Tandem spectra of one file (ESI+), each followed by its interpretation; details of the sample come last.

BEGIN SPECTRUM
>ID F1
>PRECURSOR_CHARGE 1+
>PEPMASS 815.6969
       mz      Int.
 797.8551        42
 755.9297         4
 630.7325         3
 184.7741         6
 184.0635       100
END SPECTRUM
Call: Best ion formula, uncertain: C47H96N2O6P+. tR 78.2 min.

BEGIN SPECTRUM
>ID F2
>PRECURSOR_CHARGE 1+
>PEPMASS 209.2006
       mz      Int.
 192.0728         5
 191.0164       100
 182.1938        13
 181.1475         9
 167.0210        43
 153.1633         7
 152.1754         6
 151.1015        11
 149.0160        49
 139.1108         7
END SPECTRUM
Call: Ion formula C13H25N2+; adduct and structure open. A better scan would help confirm this. Much of the strong signal is not assigned to this ion. tR 78.2 min.

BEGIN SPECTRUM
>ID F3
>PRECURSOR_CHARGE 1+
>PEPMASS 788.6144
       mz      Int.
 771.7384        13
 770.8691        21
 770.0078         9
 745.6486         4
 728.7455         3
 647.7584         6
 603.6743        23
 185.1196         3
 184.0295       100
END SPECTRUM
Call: A weak lead: PC 36:1, C44H86NO8P, [M+H]+. Estimated probability 0.58. tR 78.2 min.
Peak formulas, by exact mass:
603.6743 C43H87+

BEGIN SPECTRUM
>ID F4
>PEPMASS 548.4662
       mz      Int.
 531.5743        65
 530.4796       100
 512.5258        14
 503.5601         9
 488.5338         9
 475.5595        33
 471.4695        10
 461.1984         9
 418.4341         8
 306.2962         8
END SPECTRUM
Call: Best ion formula, uncertain: C34H62NO4+. A better scan would help confirm this. tR 78.3 min.

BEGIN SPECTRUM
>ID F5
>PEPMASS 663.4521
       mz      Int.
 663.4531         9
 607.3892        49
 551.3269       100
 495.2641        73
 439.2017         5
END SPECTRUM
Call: Likely Tris(2,4-di-tert-butylphenyl)phosphate, CC(C)(C)c1ccc(OP(=O)(Oc2ccc(C(C)(C)C)cc2C(C)(C)C)Oc2ccc(C(C)(C)C)cc2C(C)(C)C)c(C(C)(C)C)c1 or a close isomer (C42H63O4P, [M+H]+). Likely class: Organic phosphoric acids and derivatives. Estimated probability 0.75. tR 78.3 min.
Peak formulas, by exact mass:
439.2017 C26H32O4P+
495.2641 C30H40O4P+
551.3269 C34H48O4P+
607.3892 C38H56O4P+ (C4H8 lost)
663.4531 precursor
Structure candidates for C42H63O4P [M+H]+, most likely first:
Tris(2,4-di-tert-butylphenyl)phosphate, CC(C)(C)c1ccc(OP(=O)(Oc2ccc(C(C)(C)C)cc2C(C)(C)C)Oc2ccc(C(C)(C)C)cc2C(C)(C)C)c(C(C)(C)C)c1, p=0.49
tris(3,5-ditert-butylphenyl) phosphate, CC(C)(C)c1cc(OP(=O)(Oc2cc(C(C)(C)C)cc(C(C)(C)C)c2)Oc2cc(C(C)(C)C)cc(C(C)(C)C)c2)cc(C(C)(C)C)c1, p=0.04
other, p=0.47

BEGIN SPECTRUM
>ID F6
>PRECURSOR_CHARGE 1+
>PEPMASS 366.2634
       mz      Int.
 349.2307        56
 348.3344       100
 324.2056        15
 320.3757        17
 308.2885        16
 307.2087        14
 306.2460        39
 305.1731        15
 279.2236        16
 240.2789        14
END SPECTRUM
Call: Best ion formula, uncertain: C21H36NO4+. Much of the strong signal is not assigned to this ion. tR 78.4 min.

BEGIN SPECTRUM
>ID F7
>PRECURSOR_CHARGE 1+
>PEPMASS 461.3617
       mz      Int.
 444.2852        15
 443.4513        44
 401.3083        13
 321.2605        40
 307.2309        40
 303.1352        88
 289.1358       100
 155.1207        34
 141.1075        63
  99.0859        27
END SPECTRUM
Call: Best ion formula, uncertain: C29H49O4+. A better scan would help confirm this. Much of the strong signal is not assigned to this ion. tR 78.4 min.

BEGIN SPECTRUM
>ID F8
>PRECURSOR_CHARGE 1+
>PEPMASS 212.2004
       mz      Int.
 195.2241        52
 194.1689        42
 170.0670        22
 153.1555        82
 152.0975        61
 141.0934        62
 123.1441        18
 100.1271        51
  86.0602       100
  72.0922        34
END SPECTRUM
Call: Best ion formula, uncertain: C13H26NO+. Much of the strong signal is not assigned to this ion. tR 78.5 min.

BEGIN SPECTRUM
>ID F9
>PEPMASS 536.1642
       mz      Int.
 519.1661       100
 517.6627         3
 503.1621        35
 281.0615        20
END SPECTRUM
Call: Likely siloxane background ion. A better scan would help confirm this. Estimated probability 0.93. tR 78.6 min.

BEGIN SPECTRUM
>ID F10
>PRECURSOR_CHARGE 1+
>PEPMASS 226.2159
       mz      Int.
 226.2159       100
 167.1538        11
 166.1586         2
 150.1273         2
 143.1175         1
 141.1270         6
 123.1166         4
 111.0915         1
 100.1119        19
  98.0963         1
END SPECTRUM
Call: Best ion formula, uncertain: C14H28NO+. This spectrum alone may not be enough to confirm it. Estimated probability 0.78. tR 78.6 min.
Peak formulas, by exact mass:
98.0963 C6H12N+
100.1119 C6H14N+
123.1166 C9H15+
141.1270 C9H17O+ (C5H11N lost)
166.1586 C11H20N+ (C3H8O lost)
226.2159 precursor

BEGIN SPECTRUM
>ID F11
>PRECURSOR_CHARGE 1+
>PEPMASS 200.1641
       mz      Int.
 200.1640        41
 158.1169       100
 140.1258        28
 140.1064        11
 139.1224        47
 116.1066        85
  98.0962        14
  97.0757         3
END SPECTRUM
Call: Ion C11H22NO2+, likely [M+H]+ of C11H21NO2; structure open. Estimated probability 0.74. tR 78.7 min.
Peak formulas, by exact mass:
98.0962 C6H12N+
116.1066 C6H14NO+ (C5H8O lost)
140.1064 C8H14NO+ (C3H8O lost)
158.1169 C8H16NO2+ (C3H6 lost)
200.1640 precursor

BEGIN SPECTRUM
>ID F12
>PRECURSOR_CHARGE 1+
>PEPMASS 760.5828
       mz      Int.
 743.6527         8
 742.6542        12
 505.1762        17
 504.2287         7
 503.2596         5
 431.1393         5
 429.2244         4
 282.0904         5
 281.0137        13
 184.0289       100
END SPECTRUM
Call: Best ion formula, uncertain: C42H83NO8P+. Likely class: Glycerophospholipids. Estimated probability 0.89. tR 78.8 min.

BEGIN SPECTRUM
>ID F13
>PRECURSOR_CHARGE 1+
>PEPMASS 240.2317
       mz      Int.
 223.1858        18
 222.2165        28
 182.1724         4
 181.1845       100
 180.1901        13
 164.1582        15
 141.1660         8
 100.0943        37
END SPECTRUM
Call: Best ion formula, uncertain: C15H30NO+. A better scan would help confirm this. Much of the strong signal is not assigned to this ion. tR 78.9 min.

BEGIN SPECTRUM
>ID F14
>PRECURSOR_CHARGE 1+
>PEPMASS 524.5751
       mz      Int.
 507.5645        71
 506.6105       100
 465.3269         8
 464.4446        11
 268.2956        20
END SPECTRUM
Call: Best ion formula, uncertain: C35H74NO+. tR 79.2 min.

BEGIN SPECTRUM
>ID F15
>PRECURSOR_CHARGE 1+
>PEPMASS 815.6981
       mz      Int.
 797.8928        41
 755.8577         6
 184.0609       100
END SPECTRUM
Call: Best ion formula, uncertain: C47H96N2O6P+. tR 79.2 min.

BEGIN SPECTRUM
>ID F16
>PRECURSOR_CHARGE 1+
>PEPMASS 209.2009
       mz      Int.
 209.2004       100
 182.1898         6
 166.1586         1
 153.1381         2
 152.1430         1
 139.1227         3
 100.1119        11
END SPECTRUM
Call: Ion C13H25N2+, likely [M+H]+ of C13H24N2; structure open. Estimated probability 0.82. tR 79.2 min.
Peak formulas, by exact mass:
100.1119 C6H14N+
139.1227 C8H15N2+ (C5H10 lost)
152.1430 C10H18N+ (C3H7N lost)
153.1381 C9H17N2+ (C4H8 lost)
166.1586 C11H20N+ (C2H5N lost)
182.1898 C12H24N+ (HCN lost)
209.2004 precursor

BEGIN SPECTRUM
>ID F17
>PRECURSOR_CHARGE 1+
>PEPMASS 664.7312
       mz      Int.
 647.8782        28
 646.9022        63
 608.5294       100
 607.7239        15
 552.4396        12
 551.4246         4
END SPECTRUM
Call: Likely inorganic or metal-containing ion. A better scan would help confirm this. Estimated probability 0.78. tR 79.4 min.

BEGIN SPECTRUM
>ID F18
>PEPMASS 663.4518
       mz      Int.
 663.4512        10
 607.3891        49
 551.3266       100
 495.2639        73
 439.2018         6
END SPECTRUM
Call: Likely Tris(2,4-di-tert-butylphenyl)phosphate, CC(C)(C)c1ccc(OP(=O)(Oc2ccc(C(C)(C)C)cc2C(C)(C)C)Oc2ccc(C(C)(C)C)cc2C(C)(C)C)c(C(C)(C)C)c1 or a close isomer (C42H63O4P, [M+H]+). Likely class: Organic phosphoric acids and derivatives. Estimated probability 0.75. tR 79.4 min.
Peak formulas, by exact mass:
439.2018 C26H32O4P+
495.2639 C30H40O4P+
551.3266 C34H48O4P+
607.3891 C38H56O4P+ (C4H8 lost)
663.4512 precursor
Structure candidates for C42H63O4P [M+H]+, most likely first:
Tris(2,4-di-tert-butylphenyl)phosphate, CC(C)(C)c1ccc(OP(=O)(Oc2ccc(C(C)(C)C)cc2C(C)(C)C)Oc2ccc(C(C)(C)C)cc2C(C)(C)C)c(C(C)(C)C)c1, p=0.49
tris(3,5-ditert-butylphenyl) phosphate, CC(C)(C)c1cc(OP(=O)(Oc2cc(C(C)(C)C)cc(C(C)(C)C)c2)Oc2cc(C(C)(C)C)cc(C(C)(C)C)c2)cc(C(C)(C)C)c1, p=0.04
other, p=0.47

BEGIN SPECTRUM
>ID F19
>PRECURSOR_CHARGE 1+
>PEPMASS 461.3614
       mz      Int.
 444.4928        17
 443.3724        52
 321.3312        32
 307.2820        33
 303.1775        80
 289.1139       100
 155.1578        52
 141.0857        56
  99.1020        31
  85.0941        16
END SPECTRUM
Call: Ion formula C29H49O4+; adduct and structure open. A better scan would help confirm this. Much of the strong signal is not assigned to this ion. tR 79.4 min.

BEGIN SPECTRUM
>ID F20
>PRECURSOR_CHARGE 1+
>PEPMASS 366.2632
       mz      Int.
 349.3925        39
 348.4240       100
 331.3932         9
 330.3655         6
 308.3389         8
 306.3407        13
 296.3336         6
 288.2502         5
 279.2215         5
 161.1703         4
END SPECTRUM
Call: Best ion formula, uncertain: C21H36NO4+. A better scan would help confirm this. Much of the strong signal is not assigned to this ion. tR 79.4 min.

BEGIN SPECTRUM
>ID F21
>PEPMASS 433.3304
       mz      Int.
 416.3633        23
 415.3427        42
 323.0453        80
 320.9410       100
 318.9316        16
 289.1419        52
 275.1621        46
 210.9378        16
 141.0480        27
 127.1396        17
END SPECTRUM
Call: Best ion formula, uncertain: C27H45O4+. Much of the strong signal is not assigned to this ion. tR 79.4 min.

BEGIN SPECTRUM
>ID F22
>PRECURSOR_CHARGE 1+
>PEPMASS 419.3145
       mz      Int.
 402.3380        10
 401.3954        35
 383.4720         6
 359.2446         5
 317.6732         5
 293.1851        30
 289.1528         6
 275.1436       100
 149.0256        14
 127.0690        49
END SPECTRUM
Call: Best ion formula, uncertain: C26H43O4+. A better scan would help confirm this. Much of the strong signal is not assigned to this ion. tR 79.5 min.

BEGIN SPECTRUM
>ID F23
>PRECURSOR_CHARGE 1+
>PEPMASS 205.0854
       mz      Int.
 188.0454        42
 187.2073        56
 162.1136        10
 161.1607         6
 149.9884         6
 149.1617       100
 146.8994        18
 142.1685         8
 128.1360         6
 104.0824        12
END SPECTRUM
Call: Best ion formula, uncertain: C12H13O3+. Much of the strong signal is not assigned to this ion. tR 79.5 min.

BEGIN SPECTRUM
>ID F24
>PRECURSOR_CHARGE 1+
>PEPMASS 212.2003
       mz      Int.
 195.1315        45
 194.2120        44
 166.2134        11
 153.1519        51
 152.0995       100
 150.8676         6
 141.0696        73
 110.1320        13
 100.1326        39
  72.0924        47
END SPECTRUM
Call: Best ion formula, uncertain: C13H26NO+. Much of the strong signal is not assigned to this ion. tR 79.5 min.

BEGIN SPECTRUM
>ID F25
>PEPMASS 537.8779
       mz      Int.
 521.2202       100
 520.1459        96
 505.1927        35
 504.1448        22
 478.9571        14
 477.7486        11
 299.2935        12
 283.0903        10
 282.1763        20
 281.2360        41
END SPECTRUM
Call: Likely inorganic or metal-containing ion. A better scan would help confirm this. Estimated probability 0.78. tR 79.6 min.

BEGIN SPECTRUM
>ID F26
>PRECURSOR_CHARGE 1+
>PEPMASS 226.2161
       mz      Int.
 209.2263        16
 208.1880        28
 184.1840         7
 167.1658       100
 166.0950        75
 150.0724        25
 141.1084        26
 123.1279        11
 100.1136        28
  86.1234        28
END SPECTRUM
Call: Best ion formula, uncertain: C14H28NO+. Much of the strong signal is not assigned to this ion. tR 79.7 min.

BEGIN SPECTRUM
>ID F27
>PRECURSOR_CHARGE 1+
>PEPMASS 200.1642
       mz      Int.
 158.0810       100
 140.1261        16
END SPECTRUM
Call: Ion formula C11H22NO2+; adduct and structure open. Much of the strong signal is not assigned to this ion. tR 79.8 min.

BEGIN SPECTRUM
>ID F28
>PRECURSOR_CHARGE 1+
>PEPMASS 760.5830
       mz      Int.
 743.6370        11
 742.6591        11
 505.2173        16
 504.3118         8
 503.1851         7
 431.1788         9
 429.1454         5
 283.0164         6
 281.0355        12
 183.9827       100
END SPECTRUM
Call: Best ion formula, uncertain: C42H83NO8P+. A better scan would help confirm this. Much of the strong signal is not assigned to this ion. tR 79.9 min.

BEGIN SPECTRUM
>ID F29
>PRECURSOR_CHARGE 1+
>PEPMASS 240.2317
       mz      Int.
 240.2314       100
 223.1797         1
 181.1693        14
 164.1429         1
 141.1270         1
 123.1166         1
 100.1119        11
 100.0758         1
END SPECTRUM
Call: Best ion formula, uncertain: C15H30NO+. tR 79.9 min.

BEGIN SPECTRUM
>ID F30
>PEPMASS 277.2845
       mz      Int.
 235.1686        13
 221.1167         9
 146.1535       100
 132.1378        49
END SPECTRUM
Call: By mass alone: 146.1535 C8H20NO+, 132.1378 C7H18NO+. tR 79.9 min.

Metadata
Species: Homo sapiens
MS platform: LTQ Orbitrap Velos
Preparation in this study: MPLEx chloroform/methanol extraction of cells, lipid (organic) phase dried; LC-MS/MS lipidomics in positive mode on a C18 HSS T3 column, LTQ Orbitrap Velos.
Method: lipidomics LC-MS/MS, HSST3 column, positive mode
Treatment: icMERS-CoV infection
Material: primary lung fibroblasts
Time: 36 h
Title: Primary human fibroblasts Lipidome response to an icMERS coronavirus (GNPS)
Tags: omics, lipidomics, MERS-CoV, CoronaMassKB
